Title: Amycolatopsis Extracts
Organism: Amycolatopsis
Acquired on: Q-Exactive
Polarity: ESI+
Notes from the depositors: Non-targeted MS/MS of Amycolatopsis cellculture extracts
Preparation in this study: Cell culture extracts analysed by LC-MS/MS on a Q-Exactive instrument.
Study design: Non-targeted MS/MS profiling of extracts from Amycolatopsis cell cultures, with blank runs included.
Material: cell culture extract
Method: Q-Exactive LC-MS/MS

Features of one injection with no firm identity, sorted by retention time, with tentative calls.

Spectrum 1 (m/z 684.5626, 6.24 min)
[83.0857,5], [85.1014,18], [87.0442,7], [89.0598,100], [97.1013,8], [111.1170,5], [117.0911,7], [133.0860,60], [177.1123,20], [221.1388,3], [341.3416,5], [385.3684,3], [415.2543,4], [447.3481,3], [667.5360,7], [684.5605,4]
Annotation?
[M+NH4]+ of C36H74O10; a weak lead is CCCCCCCCCCCCCCCCCCOCCOCCOCCOCCOCCOCCOCCOCCOCCO or something close to it. Likely class: Organooxygen compounds.
Structure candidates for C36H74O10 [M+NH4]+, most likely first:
CCCCCCCCCCCCCCCCCCOCCOCCOCCOCCOCCOCCOCCOCCOCCO, p=0.54
not listed, p=0.46
Assigned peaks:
83.0857 C6H11+
85.1014 C6H13+
87.0442 C4H7O2+
97.1013 C7H13+
111.1170 C8H15+
117.0911 C6H13O2+
341.3416 C22H45O2+
667.5360 C36H75O10+ (loss of NH3)
684.5605 precursor

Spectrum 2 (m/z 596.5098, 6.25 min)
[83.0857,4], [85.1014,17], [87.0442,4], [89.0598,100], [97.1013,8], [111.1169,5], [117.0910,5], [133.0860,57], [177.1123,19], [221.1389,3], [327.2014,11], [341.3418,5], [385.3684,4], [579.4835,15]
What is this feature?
[M+NH4]+ of C32H66O8; a weak lead is CCCCCCCCCCCCCCCCCCOCCOCCOCCOCCOCCOCCOCCO or something close to it. Likely class: Organooxygen compounds.
Structure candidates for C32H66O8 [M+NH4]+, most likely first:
CCCCCCCCCCCCCCCCCCOCCOCCOCCOCCOCCOCCOCCO, p=0.66
not listed, p=0.34
Assigned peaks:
83.0857 C6H11+
85.1014 C6H13+
97.1013 C7H13+
111.1169 C8H15+
117.0910 C6H13O2+
327.2014 C14H31O8+
579.4835 C32H67O8+ (loss of NH3)

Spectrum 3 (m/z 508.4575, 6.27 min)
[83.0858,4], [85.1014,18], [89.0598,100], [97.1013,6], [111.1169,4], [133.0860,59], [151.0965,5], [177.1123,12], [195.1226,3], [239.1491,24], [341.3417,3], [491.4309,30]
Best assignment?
[M+NH4]+ of C28H58O6; a weak lead is 2-[2-[2-[2-(2-octadecoxyethoxy)ethoxy]ethoxy]ethoxy]ethanol, CCCCCCCCCCCCCCCCCCOCCOCCOCCOCCOCCO or something close to it. Likely class: Organooxygen compounds.
Structure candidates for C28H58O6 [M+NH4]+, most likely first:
2-[2-[2-[2-(2-octadecoxyethoxy)ethoxy]ethoxy]ethoxy]ethanol, CCCCCCCCCCCCCCCCCCOCCOCCOCCOCCOCCO, p=0.60
not listed, p=0.40
Assigned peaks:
85.1014 C6H13+
97.1013 C7H13+
151.0965 C6H15O4+
239.1491 C10H23O6+
491.4309 C28H59O6+ (loss of NH3)

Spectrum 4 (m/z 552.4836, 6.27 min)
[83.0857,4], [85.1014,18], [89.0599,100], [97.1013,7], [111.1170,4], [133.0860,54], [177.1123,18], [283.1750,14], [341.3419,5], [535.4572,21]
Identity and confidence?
Likely CCCCCCCCCCCCCCCCCCOCCOCCOCCOCCOCCOCCO or a close isomer (C30H62O7, [M+NH4]+). Likely class: Organooxygen compounds.
Structure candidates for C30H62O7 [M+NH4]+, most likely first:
CCCCCCCCCCCCCCCCCCOCCOCCOCCOCCOCCOCCO, p=0.71
not listed, p=0.29
Assigned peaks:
83.0857 C6H11+
85.1014 C6H13+
97.1013 C7H13+
283.1750 C12H27O7+
535.4572 C30H63O7+ (loss of NH3)

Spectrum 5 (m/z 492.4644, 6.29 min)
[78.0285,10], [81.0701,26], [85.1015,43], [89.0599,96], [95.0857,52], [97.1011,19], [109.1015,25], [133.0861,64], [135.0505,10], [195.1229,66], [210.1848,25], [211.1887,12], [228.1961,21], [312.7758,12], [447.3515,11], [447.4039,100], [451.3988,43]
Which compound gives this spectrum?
Best ion formula, uncertain: C28H62NO5+.
Assigned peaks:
81.0701 C6H9+
85.1015 C6H13+
95.0857 C7H11+
97.1011 C7H13+
109.1015 C8H13+
195.1229 C8H19O5+
210.1848 C13H24NO+
228.1961 C13H26NO2+
447.4039 C26H55O5+ (loss of C2H7N)

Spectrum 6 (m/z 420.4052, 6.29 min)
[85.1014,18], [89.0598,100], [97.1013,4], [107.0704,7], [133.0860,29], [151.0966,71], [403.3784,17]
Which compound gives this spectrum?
[M+NH4]+ of C24H50O4; a weak lead is 2-[2-(2-octadecoxyethoxy)ethoxy]ethanol, CCCCCCCCCCCCCCCCCCOCCOCCOCCO or something close to it. Likely class: Organooxygen compounds.
Structure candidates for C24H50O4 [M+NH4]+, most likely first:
2-[2-(2-octadecoxyethoxy)ethoxy]ethanol, CCCCCCCCCCCCCCCCCCOCCOCCOCCO, p=0.66
CC(C)CCCCCCCCCCCCCCCOCCOCCOCCO (in silico), p=0.03
not listed, p=0.31
Assigned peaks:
85.1014 C6H13+
97.1013 C7H13+
107.0704 C4H11O3+
151.0966 C6H15O4+
403.3784 C24H51O4+ (loss of NH3)

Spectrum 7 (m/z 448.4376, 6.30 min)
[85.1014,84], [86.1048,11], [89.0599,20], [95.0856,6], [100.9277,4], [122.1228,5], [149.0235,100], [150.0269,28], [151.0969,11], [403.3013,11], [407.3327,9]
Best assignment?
By mass alone: 95.0856 C7H11+, 89.0599 C4H9O2+, 85.1014 C6H13+.

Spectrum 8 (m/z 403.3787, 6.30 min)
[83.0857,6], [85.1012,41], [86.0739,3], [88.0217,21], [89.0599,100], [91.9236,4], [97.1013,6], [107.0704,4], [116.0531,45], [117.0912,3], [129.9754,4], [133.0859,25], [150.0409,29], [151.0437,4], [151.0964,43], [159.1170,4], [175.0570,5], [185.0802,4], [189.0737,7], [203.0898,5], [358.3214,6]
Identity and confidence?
[M+H]+ of C24H50O4; a weak lead is 2-[2-(2-octadecoxyethoxy)ethoxy]ethanol, CCCCCCCCCCCCCCCCCCOCCOCCOCCO or something close to it. Likely class: Organooxygen compounds.
Structure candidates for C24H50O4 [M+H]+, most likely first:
2-[2-(2-octadecoxyethoxy)ethoxy]ethanol, CCCCCCCCCCCCCCCCCCOCCOCCOCCO, p=0.55
CC(C)CCCCCCCCCCCCCCCOCCOCCOCCO (in silico), p=0.04
not listed, p=0.41
Assigned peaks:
83.0857 C6H11+
85.1012 C6H13+
97.1013 C7H13+
107.0704 C4H11O3+
151.0964 C6H15O4+

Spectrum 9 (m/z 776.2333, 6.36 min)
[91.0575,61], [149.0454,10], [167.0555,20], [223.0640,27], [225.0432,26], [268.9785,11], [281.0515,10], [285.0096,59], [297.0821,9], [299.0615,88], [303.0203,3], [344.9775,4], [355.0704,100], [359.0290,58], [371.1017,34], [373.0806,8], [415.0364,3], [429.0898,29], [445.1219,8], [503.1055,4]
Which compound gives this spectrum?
Reads as siloxane background ion.

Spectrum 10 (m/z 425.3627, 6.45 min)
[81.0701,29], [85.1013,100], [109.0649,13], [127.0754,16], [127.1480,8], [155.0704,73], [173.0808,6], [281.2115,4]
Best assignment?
Likely DINCH, CC(C)CCCCCCOC(=O)C1CCCCC1C(=O)OCCCCCCC(C)C (C26H48O4, [M+H]+). Likely class: Fatty Acyls.
Structure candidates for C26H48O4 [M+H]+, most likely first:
DINCH, CC(C)CCCCCCOC(=O)C1CCCCC1C(=O)OCCCCCCC(C)C, p=0.82
dinonyl cyclohexane-1,2-dicarboxylate, CCCCCCCCCOC(=O)C1CCCCC1C(=O)OCCCCCCCCC, p=0.04
not listed, p=0.14
Assigned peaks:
81.0701 C6H9+
85.1013 C6H13+ (*CCCC(C)C)
109.0649 C7H9O+
127.0754 C7H11O2+
127.1480 C9H19+ (*CCCCCCC(C)C)
155.0704 C8H11O3+
173.0808 C8H13O4+
281.2115 C17H29O3+ (*C(=O)C1CCCCC1C(=O)OCCCCCCC(C)C)

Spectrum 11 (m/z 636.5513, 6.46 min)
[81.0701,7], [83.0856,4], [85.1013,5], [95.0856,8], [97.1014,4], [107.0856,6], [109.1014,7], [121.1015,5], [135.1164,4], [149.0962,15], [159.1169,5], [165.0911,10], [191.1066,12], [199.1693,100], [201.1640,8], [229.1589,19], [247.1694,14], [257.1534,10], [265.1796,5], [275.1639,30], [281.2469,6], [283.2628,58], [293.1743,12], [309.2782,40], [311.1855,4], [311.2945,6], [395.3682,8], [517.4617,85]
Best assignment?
By mass alone: 121.1015 C9H13+, 109.1014 C8H13+, 107.0856 C8H11+, 95.0856 C7H11+, 81.0701 C6H9+.

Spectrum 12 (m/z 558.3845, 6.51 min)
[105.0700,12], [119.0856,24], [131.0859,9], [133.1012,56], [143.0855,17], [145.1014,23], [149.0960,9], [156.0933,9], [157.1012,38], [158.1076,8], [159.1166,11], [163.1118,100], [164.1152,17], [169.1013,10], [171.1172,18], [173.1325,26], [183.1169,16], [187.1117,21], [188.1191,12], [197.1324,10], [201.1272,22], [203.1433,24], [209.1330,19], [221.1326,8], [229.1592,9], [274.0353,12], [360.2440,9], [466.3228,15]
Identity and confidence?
By mass alone: 173.1325 C13H17+, 171.1172 C13H15+, 169.1013 C13H13+, 159.1166 C12H15+, 157.1012 C12H13+, 145.1014 C11H13+, 143.0855 C11H11+, 133.1012 C10H13+, 131.0859 C10H11+, 119.0856 C9H11+, 105.0700 C8H9+.

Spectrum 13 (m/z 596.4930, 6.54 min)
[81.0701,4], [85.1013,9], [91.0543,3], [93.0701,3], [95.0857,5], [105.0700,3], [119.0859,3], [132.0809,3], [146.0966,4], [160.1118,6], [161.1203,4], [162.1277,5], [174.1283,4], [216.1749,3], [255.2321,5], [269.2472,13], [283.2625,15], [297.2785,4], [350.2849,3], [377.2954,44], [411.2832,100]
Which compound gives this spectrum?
By mass alone: 160.1118 C11H14N+, 85.1013 C6H13+.

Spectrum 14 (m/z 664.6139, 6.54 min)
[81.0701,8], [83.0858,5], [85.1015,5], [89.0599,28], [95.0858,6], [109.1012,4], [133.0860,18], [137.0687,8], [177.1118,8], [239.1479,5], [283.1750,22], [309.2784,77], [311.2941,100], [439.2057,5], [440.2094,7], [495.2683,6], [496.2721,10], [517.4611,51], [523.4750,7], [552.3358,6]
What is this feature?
By mass alone: 95.0858 C7H11+, 89.0599 C4H9O2+, 83.0858 C6H11+, 81.0701 C6H9+.

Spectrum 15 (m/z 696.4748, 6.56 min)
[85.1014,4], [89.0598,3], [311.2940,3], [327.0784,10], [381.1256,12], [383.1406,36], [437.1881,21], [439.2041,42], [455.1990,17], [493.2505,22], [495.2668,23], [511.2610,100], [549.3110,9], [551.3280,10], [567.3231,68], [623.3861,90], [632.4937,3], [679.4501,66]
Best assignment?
Best ion formula, uncertain: C42H67NO5P+.
Assigned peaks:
327.0784 C18H16O4P+
383.1406 C22H24O4P+
439.2041 C26H32O4P+
455.1990 C26H32O5P+
495.2668 C30H40O4P+
511.2610 C30H40O5P+ (loss of C12H27N)
551.3280 C34H48O4P+ (loss of C8H19NO)
567.3231 C34H48O5P+ (loss of C8H19N)
623.3861 C38H56O5P+ (loss of C4H11N)
679.4501 C42H64O5P+ (loss of NH3)

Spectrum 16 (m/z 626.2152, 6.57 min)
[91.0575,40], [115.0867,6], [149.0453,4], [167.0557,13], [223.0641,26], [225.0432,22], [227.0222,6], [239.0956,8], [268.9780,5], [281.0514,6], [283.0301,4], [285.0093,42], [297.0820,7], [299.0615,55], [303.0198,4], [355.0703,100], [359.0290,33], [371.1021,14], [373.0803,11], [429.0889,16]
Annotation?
Reads as siloxane background ion.

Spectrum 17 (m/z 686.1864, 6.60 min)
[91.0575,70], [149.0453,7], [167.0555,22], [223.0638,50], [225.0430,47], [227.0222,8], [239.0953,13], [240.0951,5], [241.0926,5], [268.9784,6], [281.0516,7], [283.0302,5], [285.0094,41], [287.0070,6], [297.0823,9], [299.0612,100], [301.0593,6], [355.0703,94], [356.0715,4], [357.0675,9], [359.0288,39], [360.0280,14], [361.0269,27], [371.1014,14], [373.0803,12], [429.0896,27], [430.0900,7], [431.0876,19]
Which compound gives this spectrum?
Reads as siloxane background ion.

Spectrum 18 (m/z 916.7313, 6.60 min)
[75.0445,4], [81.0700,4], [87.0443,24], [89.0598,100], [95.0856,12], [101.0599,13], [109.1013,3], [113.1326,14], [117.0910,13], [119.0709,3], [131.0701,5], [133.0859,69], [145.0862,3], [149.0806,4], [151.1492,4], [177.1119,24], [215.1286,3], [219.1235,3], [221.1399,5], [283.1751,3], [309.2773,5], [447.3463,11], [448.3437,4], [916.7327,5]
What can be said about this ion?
By mass alone: 113.1326 C8H17+, 101.0599 C5H9O2+, 95.0856 C7H11+, 89.0598 C4H9O2+, 87.0443 C4H7O2+.

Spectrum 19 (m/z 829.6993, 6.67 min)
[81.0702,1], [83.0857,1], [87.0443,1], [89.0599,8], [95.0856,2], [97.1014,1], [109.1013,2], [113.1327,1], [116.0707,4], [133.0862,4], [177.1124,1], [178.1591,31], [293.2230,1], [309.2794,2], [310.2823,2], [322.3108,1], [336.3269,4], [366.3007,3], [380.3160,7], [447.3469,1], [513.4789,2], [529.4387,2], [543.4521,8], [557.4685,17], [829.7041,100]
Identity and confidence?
By mass alone: 133.0862 C6H13O3+, 116.0707 C5H10NO2+, 109.1013 C8H13+, 95.0856 C7H11+, 89.0599 C4H9O2+.
